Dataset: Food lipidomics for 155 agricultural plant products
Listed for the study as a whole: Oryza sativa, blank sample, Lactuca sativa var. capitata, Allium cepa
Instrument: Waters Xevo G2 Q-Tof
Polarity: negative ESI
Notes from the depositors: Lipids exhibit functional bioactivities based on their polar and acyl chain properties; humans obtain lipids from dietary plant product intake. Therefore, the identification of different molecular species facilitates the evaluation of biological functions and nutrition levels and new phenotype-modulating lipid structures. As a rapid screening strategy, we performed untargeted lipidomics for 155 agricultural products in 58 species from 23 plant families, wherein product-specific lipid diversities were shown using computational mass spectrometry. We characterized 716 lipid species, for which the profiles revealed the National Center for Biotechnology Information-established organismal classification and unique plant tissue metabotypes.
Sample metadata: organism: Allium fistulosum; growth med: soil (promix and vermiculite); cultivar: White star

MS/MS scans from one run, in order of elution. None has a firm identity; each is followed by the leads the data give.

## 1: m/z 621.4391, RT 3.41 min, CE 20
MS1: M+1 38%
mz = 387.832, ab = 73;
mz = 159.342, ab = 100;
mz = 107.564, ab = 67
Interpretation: Ion formula probably C36H61O8-. This scan alone may not settle the call. Some main peaks are unassigned, so the spectrum may be mixed.

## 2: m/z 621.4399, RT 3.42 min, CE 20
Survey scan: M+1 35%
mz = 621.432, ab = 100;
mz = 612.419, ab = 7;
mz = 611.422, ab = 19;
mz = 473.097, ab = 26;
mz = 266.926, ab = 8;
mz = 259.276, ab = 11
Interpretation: The ion is C36H61O8-. This scan alone may not settle the call.

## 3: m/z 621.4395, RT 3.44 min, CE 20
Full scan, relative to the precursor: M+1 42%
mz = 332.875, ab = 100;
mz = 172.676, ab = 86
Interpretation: The ion is C36H61O8-. This scan alone may not settle the call. Some main peaks are unassigned, so the spectrum may be mixed.

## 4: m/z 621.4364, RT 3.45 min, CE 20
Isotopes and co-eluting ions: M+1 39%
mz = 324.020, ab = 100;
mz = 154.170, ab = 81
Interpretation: The ion is C36H61O8-. This scan alone may not settle the call.

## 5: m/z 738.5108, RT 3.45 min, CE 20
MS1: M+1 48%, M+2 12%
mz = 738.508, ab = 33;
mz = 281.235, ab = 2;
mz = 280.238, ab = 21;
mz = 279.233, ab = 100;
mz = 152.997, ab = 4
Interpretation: Likely formula C41H74NO8P ([M-H]-, ion C41H73NO8P-). Class: Glycerophospholipids. (p = 0.99).
Peaks: 738.508 = C41H73NO8P- precursor; 279.233 = C18H31O2-

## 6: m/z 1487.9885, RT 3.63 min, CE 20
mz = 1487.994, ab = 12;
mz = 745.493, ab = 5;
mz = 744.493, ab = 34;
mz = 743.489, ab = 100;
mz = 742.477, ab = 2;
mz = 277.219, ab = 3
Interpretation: The ion is C80H145O20P2-. Another ion of the same compound would help confirm this. Some main peaks are unassigned, so the spectrum may be mixed.

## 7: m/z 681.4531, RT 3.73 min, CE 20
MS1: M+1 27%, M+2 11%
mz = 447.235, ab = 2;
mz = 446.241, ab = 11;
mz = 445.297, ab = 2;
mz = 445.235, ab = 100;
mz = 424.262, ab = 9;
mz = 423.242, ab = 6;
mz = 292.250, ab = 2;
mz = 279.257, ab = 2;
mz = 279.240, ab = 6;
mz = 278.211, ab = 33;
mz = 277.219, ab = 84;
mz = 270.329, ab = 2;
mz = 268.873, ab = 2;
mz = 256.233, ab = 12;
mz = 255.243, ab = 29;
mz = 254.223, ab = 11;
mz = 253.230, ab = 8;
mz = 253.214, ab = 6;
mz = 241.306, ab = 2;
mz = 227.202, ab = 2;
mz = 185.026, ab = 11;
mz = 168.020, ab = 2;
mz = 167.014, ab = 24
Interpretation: Likely formula C38H67O8P ([M-H]-, ion C38H66O8P-). Class: Glycerophospholipids. (p = 0.92).
Possible structures for C38H67O8P [M-H]- (probability): 0.09 CCCCCC=CCC=CCC=CCCCCC(=O)OC(COC(=O)CCCCCCCC=CCCCCCC)COP(=O)(O)OC (in silico); 0.05 CCC=CCC=CCC=CCCCCCCCC(=O)OC(COC(=O)CCCCCCCC=CCCCCC)COP(=O)(O)OCC; 0.05 CCC=CCC=CCC=CCCCCCCCC(=O)OCC(COP(=O)(O)OC)OC(=O)CCCCCCCC=CCCCCCC (in silico); 0.81 not listed
Peaks: 445.235 = C22H38O7P-; 277.219 = C18H29O2-

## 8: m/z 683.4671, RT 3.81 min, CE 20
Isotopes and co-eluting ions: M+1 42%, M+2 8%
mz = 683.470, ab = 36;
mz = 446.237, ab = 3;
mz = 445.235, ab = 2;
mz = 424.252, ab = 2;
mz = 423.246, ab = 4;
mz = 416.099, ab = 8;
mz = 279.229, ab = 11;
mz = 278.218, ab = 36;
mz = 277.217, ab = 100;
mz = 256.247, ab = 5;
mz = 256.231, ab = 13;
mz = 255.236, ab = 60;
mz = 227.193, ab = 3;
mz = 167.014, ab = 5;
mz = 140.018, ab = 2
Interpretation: Likely formula C38H69O8P ([M-H]-, ion C38H68O8P-). Class: Glycerophospholipids. This scan alone may not settle the call. (p = 0.91).
Possible structures for C38H69O8P [M-H]- (probability): 0.25 CCC=CCC=CCC=CCCCCCCCC(=O)OC(COC(=O)CCCCCCCCCCCCCCC)COP(=O)(O)OC; 0.04 CCC=CCC=CCC=CCCCCCCCC(=O)OCC(COP(=O)(O)OC)OC(=O)CCCCCCCCCCCCCCC (in silico); 0.71 not listed
Peaks: 683.470 = C38H68O8P- precursor; 277.217 = C18H29O2-

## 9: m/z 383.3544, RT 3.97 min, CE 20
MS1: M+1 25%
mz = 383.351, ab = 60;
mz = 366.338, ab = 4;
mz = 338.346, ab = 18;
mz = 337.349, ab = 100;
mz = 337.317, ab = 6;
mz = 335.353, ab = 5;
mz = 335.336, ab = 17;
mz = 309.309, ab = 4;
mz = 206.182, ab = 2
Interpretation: The ion is C24H47O3-. Class: Fatty Acyls. This scan alone may not settle the call. (p = 0.98).
Peaks: 383.351 = C24H47O3- precursor; 337.349 = C23H45O- (loss of CH2O2)

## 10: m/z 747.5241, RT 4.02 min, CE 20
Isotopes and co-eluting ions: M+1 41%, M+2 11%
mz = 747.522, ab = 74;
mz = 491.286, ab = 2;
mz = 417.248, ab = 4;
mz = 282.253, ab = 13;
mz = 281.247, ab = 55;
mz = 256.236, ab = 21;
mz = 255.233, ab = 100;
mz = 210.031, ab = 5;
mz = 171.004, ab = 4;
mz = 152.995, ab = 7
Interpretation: Ion formula probably C40H76O10P-.
Peaks: 747.522 = C40H76O10P- precursor; 281.247 = C18H33O2-; 255.233 = C16H31O2-; 152.995 = C3H6O5P-

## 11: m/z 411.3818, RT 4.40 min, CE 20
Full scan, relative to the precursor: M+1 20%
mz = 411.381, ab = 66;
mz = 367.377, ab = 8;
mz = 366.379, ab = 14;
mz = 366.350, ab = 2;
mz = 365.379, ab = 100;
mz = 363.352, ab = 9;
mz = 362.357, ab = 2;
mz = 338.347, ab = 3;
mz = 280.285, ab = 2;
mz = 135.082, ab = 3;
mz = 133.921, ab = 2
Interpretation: Tentatively hydroxyhexacosanoate, CCCCCCCCCCCCCCCCCCCCCCCCC(O)C(=O)O or a related isomer (C26H52O3, [M-H]-). Class: Fatty Acyls. (p = 0.60).
Peaks: 411.381 = C26H51O3- precursor; 365.379 = C25H49O- (loss of CH2O2)

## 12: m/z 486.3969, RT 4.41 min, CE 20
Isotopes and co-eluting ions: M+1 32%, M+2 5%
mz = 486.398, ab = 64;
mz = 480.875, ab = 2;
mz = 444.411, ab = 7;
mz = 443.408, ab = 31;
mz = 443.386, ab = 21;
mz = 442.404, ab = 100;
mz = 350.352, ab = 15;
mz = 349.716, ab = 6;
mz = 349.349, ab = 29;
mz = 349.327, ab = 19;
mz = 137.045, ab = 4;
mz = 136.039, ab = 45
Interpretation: Tentatively 2-(tetracosanoylamino)benzoic acid, CCCCCCCCCCCCCCCCCCCCCCCC(=O)Nc1ccccc1C(=O)O or a related isomer (C31H53NO3, [M-H]-). Class: Benzene and substituted derivatives. (p = 0.69).
Possible structures for C31H53NO3 [M-H]- (probability): 0.69 2-(tetracosanoylamino)benzoic acid, CCCCCCCCCCCCCCCCCCCCCCCC(=O)Nc1ccccc1C(=O)O; 0.09 4-(tetracosanoylamino)benzoic acid, CCCCCCCCCCCCCCCCCCCCCCCC(=O)Nc1ccc(C(=O)O)cc1; 0.22 not listed
Peaks: 486.398 = C31H52NO3- precursor; 443.386 = C30H51O2- (loss of HNCO); 442.404 = C30H52NO- (loss of CO2); 349.349 = C24H45O-; 136.039 = C7H6NO2-

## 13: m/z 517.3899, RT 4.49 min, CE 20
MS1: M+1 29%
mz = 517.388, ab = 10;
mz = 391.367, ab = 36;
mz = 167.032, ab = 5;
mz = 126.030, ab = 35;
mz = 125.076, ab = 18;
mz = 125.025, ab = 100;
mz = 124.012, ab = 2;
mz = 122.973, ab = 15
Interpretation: Ion formula probably C32H53O5-. Some main peaks are unassigned, so the spectrum may be mixed.

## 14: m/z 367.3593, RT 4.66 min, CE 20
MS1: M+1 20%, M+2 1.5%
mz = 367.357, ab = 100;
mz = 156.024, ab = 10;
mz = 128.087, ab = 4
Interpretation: The ion is C24H47O2-. This scan alone may not settle the call.

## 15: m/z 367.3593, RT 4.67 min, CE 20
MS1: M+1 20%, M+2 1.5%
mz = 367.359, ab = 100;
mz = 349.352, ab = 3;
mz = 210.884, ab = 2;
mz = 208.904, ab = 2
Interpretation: Likely formula C24H48O2 ([M-H]-, ion C24H47O2-).

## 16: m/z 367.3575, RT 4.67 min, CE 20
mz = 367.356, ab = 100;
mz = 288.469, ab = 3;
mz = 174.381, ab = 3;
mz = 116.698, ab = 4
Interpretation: The ion is C24H47O2-. This scan alone may not settle the call.

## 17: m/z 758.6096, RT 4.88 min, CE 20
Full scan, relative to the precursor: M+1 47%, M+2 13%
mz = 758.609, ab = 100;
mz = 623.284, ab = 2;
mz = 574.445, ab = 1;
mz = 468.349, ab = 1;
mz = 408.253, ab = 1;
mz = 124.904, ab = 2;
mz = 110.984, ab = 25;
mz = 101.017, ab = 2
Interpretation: Candidate ion formulas, none certain: C43H85NO7P- (71% of fragment height).

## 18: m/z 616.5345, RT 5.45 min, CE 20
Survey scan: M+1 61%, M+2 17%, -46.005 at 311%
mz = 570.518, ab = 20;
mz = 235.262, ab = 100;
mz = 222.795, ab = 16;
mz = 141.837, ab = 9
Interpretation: The ion is C39H70NO4-. Another ion of the same compound would help confirm this. Some main peaks are unassigned, so the spectrum may be mixed.

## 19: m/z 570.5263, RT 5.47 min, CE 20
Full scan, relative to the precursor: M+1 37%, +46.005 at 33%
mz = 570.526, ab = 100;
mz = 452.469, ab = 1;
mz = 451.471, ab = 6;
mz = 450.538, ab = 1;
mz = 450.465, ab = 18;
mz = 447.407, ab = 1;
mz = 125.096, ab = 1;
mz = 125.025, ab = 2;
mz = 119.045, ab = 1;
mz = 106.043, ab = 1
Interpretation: Tentatively N-[2-(4-hydroxyphenyl)ethyl]triacontanamide, CCCCCCCCCCCCCCCCCCCCCCCCCCCCCC(=O)NCCc1ccc(O)cc1 or a related isomer (C38H69NO2, [M-H]-). Class: Phenols. (p = 0.56).
Possible structures for C38H69NO2 [M-H]- (probability): 0.56 N-[2-(4-hydroxyphenyl)ethyl]triacontanamide, CCCCCCCCCCCCCCCCCCCCCCCCCCCCCC(=O)NCCc1ccc(O)cc1; 0.44 not listed
Peaks: 570.526 = C38H68NO2- precursor; 450.465 = C30H60NO-
